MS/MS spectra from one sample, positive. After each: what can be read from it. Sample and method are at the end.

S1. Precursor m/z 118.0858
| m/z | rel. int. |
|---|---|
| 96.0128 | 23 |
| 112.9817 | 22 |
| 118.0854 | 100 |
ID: Tentative composition C5H12NO2+. A better scan would help confirm this. Elutes at 2.9 min.

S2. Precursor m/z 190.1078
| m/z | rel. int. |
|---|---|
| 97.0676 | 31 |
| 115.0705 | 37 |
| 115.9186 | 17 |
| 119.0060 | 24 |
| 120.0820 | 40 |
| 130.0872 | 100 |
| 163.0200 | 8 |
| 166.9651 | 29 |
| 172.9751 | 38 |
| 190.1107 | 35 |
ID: Tentative composition C8H16NO4+. Elutes at 2.9 min.

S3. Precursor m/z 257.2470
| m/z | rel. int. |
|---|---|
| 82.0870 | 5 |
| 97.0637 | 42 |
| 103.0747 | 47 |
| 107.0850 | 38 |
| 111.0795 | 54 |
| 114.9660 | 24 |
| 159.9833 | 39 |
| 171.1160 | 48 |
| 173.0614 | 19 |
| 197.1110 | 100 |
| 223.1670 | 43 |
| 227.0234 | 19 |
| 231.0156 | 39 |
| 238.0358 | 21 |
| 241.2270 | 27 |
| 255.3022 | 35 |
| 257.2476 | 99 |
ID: Tentative composition C16H33O2+. A better scan would help confirm this. Elutes at 2.9 min.

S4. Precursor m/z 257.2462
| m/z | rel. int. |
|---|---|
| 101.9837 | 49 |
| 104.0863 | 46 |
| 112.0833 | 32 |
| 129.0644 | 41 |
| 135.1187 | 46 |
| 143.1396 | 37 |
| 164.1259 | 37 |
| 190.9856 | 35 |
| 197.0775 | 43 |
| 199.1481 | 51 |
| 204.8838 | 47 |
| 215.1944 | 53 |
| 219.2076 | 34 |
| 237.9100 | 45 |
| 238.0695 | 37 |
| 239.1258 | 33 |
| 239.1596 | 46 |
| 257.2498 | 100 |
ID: Tentative composition C16H33O2+. A better scan would help confirm this. Some main peaks are unassigned, so the spectrum may be mixed. Elutes at 2.9 min.

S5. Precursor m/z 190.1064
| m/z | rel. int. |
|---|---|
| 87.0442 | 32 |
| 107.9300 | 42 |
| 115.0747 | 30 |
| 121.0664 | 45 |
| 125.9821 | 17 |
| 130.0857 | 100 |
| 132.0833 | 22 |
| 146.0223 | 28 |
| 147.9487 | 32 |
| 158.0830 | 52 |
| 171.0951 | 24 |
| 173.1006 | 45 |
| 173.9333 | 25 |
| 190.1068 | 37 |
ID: Precursor loses C2H4O2 to 130.0857, C2H5NO2 to 115.0747. Low-mass fragments fit 87.0442 C4H7O2+. Elutes at 3.0 min.

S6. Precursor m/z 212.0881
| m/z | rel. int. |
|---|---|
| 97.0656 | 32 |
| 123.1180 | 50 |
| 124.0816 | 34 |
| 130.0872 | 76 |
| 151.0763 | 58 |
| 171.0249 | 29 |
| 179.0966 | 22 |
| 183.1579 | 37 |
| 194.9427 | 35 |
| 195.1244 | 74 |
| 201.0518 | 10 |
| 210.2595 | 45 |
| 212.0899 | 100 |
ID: Unknown. Elutes at 3.0 min.

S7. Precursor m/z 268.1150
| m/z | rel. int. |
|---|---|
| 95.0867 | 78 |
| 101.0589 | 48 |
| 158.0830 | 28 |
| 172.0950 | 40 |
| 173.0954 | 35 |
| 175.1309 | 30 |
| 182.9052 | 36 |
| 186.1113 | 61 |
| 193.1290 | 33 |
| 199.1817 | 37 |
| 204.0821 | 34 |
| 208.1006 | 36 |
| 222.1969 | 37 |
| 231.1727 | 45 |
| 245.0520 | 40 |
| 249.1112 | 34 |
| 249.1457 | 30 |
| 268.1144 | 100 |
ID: Low-mass fragments fit 95.0867 C7H11+. Elutes at 3.0 min.

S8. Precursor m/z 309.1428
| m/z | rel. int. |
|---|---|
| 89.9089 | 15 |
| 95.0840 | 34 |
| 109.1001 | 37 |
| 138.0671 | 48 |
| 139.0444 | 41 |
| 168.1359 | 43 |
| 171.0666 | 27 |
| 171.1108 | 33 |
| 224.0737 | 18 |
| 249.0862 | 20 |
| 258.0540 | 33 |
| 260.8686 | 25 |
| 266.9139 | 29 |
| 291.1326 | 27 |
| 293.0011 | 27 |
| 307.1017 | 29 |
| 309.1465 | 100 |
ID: Tentative composition C15H21N2O5+. A better scan would help confirm this. Elutes at 3.1 min.

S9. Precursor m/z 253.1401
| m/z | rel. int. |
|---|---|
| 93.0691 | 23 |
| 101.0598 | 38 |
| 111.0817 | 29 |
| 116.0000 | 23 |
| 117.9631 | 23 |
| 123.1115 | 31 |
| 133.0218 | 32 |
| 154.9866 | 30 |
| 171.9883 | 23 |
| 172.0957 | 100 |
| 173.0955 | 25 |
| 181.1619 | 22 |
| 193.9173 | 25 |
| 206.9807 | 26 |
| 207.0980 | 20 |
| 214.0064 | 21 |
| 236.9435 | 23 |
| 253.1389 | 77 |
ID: Precursor loses C2H6O to 207.0980. Low-mass fragments fit 111.0817 C7H11O+. Elutes at 3.2 min.

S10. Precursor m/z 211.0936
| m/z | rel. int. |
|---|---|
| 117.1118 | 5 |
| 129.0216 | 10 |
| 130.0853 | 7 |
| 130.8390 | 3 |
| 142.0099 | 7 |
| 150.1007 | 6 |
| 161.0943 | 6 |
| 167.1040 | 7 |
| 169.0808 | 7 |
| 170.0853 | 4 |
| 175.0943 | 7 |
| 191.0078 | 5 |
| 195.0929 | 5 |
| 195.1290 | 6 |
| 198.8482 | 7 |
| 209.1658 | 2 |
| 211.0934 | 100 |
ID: The ion is C9H16NaO4+. This ion alone may not settle the call. Elutes at 3.2 min.

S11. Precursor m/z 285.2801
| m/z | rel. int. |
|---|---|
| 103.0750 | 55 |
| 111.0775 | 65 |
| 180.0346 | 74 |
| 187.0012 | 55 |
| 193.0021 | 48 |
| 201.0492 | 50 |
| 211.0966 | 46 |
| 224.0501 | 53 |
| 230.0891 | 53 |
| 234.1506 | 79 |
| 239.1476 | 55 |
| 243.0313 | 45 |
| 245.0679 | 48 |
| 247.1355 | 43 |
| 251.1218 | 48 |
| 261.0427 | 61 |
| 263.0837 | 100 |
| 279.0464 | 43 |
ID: Tentative composition C18H37O2+. A better scan would help confirm this. Some main peaks are unassigned, so the spectrum may be mixed. Elutes at 3.2 min.

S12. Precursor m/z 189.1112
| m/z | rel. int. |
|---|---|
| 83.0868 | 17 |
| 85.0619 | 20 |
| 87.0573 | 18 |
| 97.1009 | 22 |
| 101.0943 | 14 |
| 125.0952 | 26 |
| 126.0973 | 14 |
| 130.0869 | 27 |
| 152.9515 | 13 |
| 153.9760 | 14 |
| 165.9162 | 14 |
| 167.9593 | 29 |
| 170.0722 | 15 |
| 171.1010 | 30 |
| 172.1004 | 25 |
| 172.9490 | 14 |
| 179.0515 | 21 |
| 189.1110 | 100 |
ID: Ion C9H17O4+, likely [M+H]+ of C9H16O4; structure open. Some main peaks are unassigned, so the spectrum may be mixed. Elutes at 3.2 min.

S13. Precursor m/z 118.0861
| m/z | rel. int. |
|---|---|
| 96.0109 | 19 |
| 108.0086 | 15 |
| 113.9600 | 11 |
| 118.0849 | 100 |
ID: Tentative composition C5H12NO2+. Elutes at 3.2 min.

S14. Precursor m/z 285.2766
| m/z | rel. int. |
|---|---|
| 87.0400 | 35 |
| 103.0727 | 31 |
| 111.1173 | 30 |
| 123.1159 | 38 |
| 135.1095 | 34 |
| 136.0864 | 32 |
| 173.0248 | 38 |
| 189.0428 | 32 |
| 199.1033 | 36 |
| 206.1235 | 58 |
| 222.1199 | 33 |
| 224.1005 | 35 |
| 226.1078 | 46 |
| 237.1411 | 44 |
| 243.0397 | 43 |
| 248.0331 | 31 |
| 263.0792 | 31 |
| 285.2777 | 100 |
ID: Tentative composition C18H37O2+. A better scan would help confirm this. Some main peaks are unassigned, so the spectrum may be mixed. Elutes at 3.2 min.

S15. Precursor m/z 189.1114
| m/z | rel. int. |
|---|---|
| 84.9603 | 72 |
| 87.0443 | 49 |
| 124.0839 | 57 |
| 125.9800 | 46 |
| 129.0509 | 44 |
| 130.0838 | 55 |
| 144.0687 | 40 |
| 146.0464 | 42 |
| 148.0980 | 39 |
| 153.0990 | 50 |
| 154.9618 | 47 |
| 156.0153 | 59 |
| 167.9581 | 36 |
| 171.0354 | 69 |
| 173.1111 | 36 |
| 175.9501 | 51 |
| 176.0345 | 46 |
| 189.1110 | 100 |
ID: The ion is C9H17O4+. A better scan would help confirm this. Some main peaks are unassigned, so the spectrum may be mixed. Elutes at 3.3 min.

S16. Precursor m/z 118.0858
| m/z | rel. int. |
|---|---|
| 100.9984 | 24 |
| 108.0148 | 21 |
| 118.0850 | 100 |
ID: Tentative composition C5H12NO2+. A better scan would help confirm this. Elutes at 3.3 min.

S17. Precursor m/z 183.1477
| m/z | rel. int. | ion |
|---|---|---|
| 84.9647 | 7 |  |
| 88.9333 | 6 |  |
| 90.9448 | 6 |  |
| 95.9894 | 7 |  |
| 99.9462 | 8 |  |
| 125.0534 | 6 |  |
| 141.9597 | 9 |  |
| 141.9963 | 9 |  |
| 143.1058 | 8 |  |
| 156.1378 | 100 | C9H18NO+ (HCN lost) |
| 156.1626 | 8 |  |
| 157.1419 | 28 |  |
| 159.9676 | 21 |  |
| 160.9654 | 7 |  |
| 162.0088 | 10 |  |
| 167.9735 | 6 |  |
| 170.8638 | 6 |  |
| 183.1477 | 82 | precursor |
ID: Ion C10H19N2O+, likely [M+H]+ of C10H18N2O; structure open. A better scan would help confirm this. Elutes at 3.4 min.

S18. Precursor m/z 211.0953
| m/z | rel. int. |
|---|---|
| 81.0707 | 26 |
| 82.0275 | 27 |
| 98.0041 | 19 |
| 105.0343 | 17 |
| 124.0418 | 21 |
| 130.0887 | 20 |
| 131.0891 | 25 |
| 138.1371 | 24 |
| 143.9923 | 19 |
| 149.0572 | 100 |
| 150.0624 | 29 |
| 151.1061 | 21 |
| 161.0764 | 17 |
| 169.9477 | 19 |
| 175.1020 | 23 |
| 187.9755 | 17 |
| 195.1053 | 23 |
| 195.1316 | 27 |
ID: The ion is C11H15O4+. A better scan would help confirm this. Some main peaks are unassigned, so the spectrum may be mixed. Elutes at 3.4 min.

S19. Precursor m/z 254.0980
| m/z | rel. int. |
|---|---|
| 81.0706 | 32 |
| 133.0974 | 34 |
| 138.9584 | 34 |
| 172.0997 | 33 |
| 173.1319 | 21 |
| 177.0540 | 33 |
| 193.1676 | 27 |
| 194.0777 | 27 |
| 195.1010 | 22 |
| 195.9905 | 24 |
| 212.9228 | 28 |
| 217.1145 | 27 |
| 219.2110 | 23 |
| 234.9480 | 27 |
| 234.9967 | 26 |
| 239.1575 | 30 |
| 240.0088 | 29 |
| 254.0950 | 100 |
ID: Precursor loses C2H4O2 to 194.0777. Low-mass fragments fit 81.0706 C6H9+. Elutes at 3.4 min.

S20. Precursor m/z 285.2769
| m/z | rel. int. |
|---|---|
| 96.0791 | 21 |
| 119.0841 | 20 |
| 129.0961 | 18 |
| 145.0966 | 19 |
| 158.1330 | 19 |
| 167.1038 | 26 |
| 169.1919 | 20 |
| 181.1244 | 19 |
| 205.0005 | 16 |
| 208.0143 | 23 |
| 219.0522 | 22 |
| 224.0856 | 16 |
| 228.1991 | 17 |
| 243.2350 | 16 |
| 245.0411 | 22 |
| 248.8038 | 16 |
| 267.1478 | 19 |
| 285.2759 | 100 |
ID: Tentative composition C18H37O2+. A better scan would help confirm this. Some main peaks are unassigned, so the spectrum may be mixed. Elutes at 3.4 min.

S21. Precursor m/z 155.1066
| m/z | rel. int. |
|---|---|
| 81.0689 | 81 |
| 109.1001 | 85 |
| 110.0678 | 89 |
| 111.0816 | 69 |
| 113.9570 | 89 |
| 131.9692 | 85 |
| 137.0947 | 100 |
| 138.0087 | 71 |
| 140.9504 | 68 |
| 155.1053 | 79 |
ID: The ion is C9H15O2+. Elutes at 3.5 min.

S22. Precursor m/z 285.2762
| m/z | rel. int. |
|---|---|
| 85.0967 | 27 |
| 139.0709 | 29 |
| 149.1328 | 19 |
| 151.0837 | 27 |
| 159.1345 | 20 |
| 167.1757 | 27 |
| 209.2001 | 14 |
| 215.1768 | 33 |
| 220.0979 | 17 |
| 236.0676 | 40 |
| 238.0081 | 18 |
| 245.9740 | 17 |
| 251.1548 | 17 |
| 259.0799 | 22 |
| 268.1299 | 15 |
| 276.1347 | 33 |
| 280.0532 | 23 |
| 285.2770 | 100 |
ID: Tentative composition C18H37O2+. A better scan would help confirm this. Some main peaks are unassigned, so the spectrum may be mixed. Elutes at 3.5 min.

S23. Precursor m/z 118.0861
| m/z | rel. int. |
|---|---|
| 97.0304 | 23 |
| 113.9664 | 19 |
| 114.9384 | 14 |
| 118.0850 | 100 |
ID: Tentative composition C5H12NO2+. Elutes at 3.5 min.

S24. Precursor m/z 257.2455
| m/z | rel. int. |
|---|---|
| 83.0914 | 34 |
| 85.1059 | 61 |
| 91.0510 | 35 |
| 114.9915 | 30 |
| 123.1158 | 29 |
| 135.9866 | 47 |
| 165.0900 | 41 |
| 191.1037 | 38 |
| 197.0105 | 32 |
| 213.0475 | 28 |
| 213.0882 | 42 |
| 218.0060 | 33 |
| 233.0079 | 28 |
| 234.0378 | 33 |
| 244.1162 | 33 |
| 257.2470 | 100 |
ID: Tentative composition C16H33O2+. A better scan would help confirm this. Some main peaks are unassigned, so the spectrum may be mixed. Elutes at 3.6 min.

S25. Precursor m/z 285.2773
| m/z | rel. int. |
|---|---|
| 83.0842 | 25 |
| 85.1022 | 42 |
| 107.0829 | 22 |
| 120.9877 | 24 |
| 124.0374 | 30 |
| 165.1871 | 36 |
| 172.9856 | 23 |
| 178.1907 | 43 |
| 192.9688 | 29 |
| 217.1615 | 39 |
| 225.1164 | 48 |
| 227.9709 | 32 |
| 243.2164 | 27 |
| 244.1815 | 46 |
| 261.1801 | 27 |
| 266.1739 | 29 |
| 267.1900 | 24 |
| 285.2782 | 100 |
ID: Tentative composition C18H37O2+. A better scan would help confirm this. Some main peaks are unassigned, so the spectrum may be mixed. Elutes at 3.6 min.

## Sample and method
Organism or sample type: Homo sapiens
Instrument: maXis
Treatment: personal products before study
Method: C18 positive ESI, maXis Q-TOF
Clinical group: healthy
Time: week 0
Material: skin swab, Arm
Dataset: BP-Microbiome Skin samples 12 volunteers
